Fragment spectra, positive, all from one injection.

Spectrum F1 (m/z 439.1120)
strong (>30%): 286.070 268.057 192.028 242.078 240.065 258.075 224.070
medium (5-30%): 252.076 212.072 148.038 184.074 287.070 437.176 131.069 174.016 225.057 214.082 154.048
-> Formula candidates: C15H24N2O11P+ (score 0.09, explains 96%). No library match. tR 2.8 min.

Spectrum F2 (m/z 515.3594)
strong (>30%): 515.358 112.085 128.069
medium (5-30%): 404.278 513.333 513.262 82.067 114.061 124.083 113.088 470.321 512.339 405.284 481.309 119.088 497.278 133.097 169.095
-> Fragments with one fitting formula: 112.085 C5H10N3+. Formula: undetermined. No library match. tR 2.8 min.

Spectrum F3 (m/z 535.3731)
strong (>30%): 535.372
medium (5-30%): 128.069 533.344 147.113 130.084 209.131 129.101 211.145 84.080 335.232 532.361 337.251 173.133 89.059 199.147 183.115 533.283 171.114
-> C30H51N2O6+; most likely C30H50N2O6 as [M+H]+. No structure assigned. Class: Steroids and steroid derivatives. tR 2.9 min.
Peak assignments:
84.080 C5H10N+
128.069 C6H10NO2+
129.101 C6H13N2O+
130.084 C6H12NO2+
147.113 C6H15N2O2+
171.114 C13H15+
183.115 C14H15+
199.147 C15H19+
209.131 C16H17+
335.232 C19H31N2O3+
535.372 C30H51N2O6+ (precursor)
Possible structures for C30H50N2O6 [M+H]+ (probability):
CC(CCC(=O)NC(CCCCN)C(=O)O)C1CCC2C3C(O)CC4CC(=O)CCC4(C)C3CC(O)C12C (in silico) 12%
something else 88%

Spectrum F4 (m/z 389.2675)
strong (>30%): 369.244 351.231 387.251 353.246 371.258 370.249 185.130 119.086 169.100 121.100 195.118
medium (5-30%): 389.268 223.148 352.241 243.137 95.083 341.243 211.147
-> Composition C24H37O4+; not identified further. tR 2.9 min.

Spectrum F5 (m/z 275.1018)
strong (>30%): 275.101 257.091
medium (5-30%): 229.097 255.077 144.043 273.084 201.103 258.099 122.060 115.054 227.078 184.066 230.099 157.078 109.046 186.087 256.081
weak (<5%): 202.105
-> C14H15N2O4+; most likely C14H14N2O4 as [M+H]+. No structure assigned. tR 2.9 min.
Peak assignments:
115.054 C9H7+
122.060 C7H8NO+
144.043 C9H6NO+
229.097 C13H13N2O2+ (CH2O2 lost)
257.091 C14H13N2O3+ (H2O lost)
258.099 C14H14N2O3+•
275.101 C14H15N2O4+ (precursor)

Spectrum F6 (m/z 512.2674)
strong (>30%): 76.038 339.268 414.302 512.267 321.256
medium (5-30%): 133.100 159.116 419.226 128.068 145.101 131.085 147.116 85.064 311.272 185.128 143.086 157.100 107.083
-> Ion formula probably C26H42NO7S+. Class: Steroids and steroid derivatives. tR 2.9 min.
Peak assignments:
76.038 C2H6NO2+
85.064 C5H9O+
131.085 C10H11+
133.100 C10H13+
145.101 C11H13+
147.116 C11H15+
157.100 C12H13+
159.116 C12H15+
311.272 C23H35+
321.256 C24H33+
419.226 C23H33NO6+•
512.267 C26H42NO7S+ (precursor)
Possible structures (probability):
CC(CCC(=O)NCC(=O)O)C1CCC2C3CC=C4CC(OS(=O)(=O)O)CCC4(C)C3CCC12C as [M+H]+ 27%
CC(CCC(=O)NCC(=O)O)C1CCC2C3C(O)CC4CC(OS(=O)(=O)O)CCC4(C)C3CCC12C as [M+H-H2O]+ 5%
something else 68%

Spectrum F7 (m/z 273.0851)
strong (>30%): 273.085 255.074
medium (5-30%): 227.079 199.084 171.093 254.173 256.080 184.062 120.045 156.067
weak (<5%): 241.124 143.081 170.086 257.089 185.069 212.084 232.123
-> C14H13N2O4+; most likely C14H12N2O4 as [M+H]+. No structure assigned. tR 2.9 min.
Peak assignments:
185.069 C11H9N2O+ (C3H4O3 lost)
199.084 C12H11N2O+ (C2H2O3 lost)
227.079 C13H11N2O2+ (CH2O2 lost)
255.074 C14H11N2O3+ (H2O lost)
273.085 C14H13N2O4+ (precursor)

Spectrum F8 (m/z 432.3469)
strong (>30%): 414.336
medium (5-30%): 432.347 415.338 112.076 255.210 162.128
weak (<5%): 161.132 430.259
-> [M+H]+ of C27H45NO3; a weak lead is CC1CNC2C(C)C3C(CC4C5CCC6CC(O)CCC6(C)C5CCC43C)OC2(O)C1 or something close to it. Class: Steroids and steroid derivatives. tR 3.1 min.
Peak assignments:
112.076 C6H10NO+
161.132 C12H17+
255.210 C19H27+
414.336 C27H44NO2+ (H2O lost)
432.347 C27H46NO3+ (precursor)
Possible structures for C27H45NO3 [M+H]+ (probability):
CC1CNC2C(C)C3C(CC4C5CCC6CC(O)CCC6(C)C5CCC43C)OC2(O)C1 35%
CC1CNC2(CC1O)OC1CC3C4CCC5CC(O)CCC5(C)C4CCC3(C)C1C2C 6%
Peimine, CC1CCC2N(C1)CC1C3CC4C(CC(O)C5CC(O)CCC54C)C3CCC1C2(C)O 3%
something else 56%

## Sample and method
Source: Homo sapiens
Mass spectrometer: maXis
This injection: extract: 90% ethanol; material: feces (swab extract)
Title: AMG 500 09202016
Keywords: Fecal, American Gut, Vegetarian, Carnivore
